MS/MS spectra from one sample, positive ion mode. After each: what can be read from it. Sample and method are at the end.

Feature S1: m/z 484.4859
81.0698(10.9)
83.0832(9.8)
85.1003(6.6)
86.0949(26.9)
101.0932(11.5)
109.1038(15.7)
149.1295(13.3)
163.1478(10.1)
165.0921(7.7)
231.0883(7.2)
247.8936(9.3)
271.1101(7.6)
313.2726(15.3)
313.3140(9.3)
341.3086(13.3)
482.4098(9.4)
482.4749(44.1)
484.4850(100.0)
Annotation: Fragments with one fitting formula: 163.1478 C12H19+, 85.1003 C6H13+, 81.0698 C6H9+. It comes off at 716 s.

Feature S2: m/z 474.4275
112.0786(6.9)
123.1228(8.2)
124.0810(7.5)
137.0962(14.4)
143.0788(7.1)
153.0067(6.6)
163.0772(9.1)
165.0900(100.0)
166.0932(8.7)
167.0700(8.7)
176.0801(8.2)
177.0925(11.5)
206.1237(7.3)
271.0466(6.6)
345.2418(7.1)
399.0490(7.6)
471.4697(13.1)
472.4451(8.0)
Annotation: Fragments with one fitting formula: 137.0962 C9H13O+. It comes off at 706 s.

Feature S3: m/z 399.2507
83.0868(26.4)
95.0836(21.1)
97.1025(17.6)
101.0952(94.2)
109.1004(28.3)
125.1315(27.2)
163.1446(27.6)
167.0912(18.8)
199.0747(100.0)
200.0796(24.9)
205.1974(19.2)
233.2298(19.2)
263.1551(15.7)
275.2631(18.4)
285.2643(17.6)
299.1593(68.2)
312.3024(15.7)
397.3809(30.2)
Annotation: The ion is C18H40O7P+. It comes off at 707 s.

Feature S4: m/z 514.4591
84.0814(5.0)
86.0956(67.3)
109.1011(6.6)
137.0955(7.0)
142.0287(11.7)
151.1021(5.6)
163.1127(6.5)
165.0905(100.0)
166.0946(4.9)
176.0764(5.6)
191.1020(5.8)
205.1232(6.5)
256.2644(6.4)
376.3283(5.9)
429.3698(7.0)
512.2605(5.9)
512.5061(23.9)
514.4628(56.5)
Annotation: Fragments with one fitting formula: 109.1011 C8H13+, 86.0956 C5H12N+. Tentative formulas, best first: C34H60NO2+ 0.31. It comes off at 712 s.

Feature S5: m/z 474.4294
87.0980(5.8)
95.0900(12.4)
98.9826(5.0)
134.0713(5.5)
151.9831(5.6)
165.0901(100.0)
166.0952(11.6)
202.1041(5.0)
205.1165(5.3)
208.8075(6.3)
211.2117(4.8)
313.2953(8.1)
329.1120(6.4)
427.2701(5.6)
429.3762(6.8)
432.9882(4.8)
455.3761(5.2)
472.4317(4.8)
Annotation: Tentative formulas, best first: C31H56NO2+ 0.14. It comes off at 605 s.

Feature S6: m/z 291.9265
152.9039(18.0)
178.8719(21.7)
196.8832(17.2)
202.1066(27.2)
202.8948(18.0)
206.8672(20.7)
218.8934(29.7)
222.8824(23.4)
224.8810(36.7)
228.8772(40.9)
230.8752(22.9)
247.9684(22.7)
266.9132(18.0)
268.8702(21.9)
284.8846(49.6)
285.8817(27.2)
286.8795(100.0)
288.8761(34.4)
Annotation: Likely inorganic or metal-containing ion. Confidence 0.65. It comes off at 612 s.

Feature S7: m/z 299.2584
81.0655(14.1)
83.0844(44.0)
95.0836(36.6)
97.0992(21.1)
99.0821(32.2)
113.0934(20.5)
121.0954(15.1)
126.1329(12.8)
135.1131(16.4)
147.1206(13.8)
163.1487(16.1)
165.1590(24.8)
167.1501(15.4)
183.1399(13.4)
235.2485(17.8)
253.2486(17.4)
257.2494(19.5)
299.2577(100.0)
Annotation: The ion is C18H35O3+. Much of the strong signal is not assigned to this ion. It comes off at 712 s.

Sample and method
Organism: Homo sapiens
Acquired on: maXis
Method: maXis QTOF LC-MS
Project: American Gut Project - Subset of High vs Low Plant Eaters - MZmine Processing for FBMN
